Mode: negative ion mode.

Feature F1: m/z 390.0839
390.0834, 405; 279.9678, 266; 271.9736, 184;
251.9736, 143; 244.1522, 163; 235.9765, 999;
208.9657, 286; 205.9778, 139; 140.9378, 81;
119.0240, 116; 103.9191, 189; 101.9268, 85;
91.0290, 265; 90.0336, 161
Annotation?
Reads as inorganic or metal-containing ion. RT = 9.3 min

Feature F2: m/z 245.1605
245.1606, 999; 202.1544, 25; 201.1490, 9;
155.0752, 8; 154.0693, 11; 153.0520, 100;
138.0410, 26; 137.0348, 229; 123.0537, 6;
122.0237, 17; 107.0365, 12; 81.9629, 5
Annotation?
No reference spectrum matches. No formula scored well. Precursor loses HNCO to 202.1544. RT = 9.3 min

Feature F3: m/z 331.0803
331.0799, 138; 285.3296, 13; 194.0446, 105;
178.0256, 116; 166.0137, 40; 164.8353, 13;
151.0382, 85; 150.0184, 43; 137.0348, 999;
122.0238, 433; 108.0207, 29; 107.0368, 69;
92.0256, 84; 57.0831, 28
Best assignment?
Likely 1,3-bis(4-nitroanilino)urea, O=C(NNc1ccc([N+](=O)[O-])cc1)NNc1ccc([N+](=O)[O-])cc1 (C13H12N6O5, [M-H]-). RT = 9.4 min.
Possible structures for C13H12N6O5 [M-H]- (probability): 1,3-bis(4-nitroanilino)urea, O=C(NNc1ccc([N+](=O)[O-])cc1)NNc1ccc([N+](=O)[O-])cc1 0.72; not listed 0.28

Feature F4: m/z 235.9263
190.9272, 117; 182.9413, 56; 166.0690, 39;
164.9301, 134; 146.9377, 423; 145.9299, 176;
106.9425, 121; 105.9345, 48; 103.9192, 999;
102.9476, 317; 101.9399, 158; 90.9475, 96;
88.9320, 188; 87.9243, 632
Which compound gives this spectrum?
Reads as inorganic or metal-containing ion. RT = 9.4 min

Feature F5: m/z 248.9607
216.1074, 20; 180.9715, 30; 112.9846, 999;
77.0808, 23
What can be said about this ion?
Reads as inorganic or metal-containing ion. This scan alone may not settle the call. RT = 9.4 min

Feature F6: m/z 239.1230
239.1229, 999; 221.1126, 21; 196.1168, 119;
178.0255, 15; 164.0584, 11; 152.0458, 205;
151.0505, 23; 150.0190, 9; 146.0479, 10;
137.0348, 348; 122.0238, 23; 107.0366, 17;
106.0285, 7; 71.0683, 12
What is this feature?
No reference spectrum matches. No formula scored well. Precursor loses HNCO to 196.1168. RT = 9.5 min

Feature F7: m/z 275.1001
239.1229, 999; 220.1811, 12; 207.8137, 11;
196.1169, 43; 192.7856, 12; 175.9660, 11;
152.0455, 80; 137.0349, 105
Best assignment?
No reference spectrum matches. Tentative formulas, best first: C17H17ClF- 0.08. Precursor loses HCl to 239.1229. RT = 9.5 min

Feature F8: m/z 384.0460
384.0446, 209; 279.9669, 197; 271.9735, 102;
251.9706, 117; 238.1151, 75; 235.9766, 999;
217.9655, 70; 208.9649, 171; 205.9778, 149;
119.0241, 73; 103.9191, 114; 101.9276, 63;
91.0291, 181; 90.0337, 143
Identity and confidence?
Reads as inorganic or metal-containing ion. RT = 9.5 min

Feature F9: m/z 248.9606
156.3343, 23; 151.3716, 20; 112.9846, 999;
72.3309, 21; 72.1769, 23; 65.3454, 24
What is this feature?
Probably not a sample metabolite as such: salt cluster ion, C4H4O8Na3-. This scan alone may not settle the call. RT = 9.6 min

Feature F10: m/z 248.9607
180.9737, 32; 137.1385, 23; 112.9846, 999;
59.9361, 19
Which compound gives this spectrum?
Reads as inorganic or metal-containing ion. RT = 9.8 min

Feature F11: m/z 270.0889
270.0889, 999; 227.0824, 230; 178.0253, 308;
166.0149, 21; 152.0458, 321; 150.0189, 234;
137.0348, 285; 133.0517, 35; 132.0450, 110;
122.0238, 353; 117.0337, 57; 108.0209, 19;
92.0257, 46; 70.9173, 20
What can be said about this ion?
Likely N'-(4-nitrophenyl)-2-phenylacetohydrazide, O=C(Cc1ccccc1)NNc1ccc([N+](=O)[O-])cc1 (C14H13N3O3, [M-H]-). RT = 9.9 min.
Possible structures for C14H13N3O3 [M-H]- (probability): N'-(4-nitrophenyl)-2-phenylacetohydrazide, O=C(Cc1ccccc1)NNc1ccc([N+](=O)[O-])cc1 0.74; not listed 0.26

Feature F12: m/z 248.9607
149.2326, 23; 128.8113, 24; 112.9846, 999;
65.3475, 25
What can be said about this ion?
Probably not a sample metabolite as such: salt cluster ion, C4H4O8Na3-. This scan alone may not settle the call. RT = 9.9 min

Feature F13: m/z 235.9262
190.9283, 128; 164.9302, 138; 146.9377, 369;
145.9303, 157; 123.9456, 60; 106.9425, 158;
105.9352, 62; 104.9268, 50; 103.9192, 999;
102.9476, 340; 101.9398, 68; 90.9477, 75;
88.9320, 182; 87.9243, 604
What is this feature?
Reads as inorganic or metal-containing ion. RT = 10.0 min

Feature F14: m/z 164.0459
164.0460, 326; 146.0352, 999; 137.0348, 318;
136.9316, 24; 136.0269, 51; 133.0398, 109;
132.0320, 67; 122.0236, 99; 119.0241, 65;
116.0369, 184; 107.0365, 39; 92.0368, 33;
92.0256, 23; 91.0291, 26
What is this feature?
Ion formula probably C7H6N3O2-. RT = 10.1 min

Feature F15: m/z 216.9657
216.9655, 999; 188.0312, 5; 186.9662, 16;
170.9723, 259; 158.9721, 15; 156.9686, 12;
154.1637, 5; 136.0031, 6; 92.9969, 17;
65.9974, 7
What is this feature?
C6H2ClN2O5-; most likely C6H3ClN2O5 as [M-H]-. No structure assigned. RT = 10.3 min

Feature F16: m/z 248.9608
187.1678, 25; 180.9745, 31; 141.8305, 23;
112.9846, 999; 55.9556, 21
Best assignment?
Reads as inorganic or metal-containing ion. RT = 10.4 min

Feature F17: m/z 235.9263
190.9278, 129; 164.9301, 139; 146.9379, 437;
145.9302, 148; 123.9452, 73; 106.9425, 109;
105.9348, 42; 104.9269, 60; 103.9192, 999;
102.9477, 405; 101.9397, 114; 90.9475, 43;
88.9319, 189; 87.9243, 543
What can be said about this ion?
Reads as inorganic or metal-containing ion. RT = 10.5 min

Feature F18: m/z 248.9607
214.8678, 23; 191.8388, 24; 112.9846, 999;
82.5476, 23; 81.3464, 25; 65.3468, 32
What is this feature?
Probably not a sample metabolite as such: salt cluster ion, C4H4O8Na3-. This scan alone may not settle the call. RT = 10.6 min

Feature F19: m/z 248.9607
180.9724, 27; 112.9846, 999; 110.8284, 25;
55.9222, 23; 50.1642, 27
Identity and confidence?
Probably not a sample metabolite as such: salt cluster ion, C4H4O8Na3-. This scan alone may not settle the call. RT = 10.8 min

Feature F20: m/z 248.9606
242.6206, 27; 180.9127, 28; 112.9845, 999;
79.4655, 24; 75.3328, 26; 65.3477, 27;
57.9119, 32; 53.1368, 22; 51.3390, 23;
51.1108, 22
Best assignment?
Reads as inorganic or metal-containing ion. This scan alone may not settle the call. RT = 11.0 min

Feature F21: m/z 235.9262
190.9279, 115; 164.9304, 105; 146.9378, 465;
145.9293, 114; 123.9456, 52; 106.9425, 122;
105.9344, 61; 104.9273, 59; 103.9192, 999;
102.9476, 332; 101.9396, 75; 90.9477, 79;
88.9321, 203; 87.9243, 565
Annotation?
Reads as inorganic or metal-containing ion. RT = 11.0 min

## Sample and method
Organism: Homo sapiens
Instrument: Thermo Q Exactive HF hybrid Orbitrap
Preparation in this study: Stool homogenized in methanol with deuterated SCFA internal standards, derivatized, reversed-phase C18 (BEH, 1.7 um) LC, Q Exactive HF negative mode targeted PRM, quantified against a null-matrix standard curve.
Time: infancy
Method: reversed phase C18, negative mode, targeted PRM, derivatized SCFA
Material: stool
Clinical group: no peanut allergy
Sample metadata: treatment: control_infant
Project: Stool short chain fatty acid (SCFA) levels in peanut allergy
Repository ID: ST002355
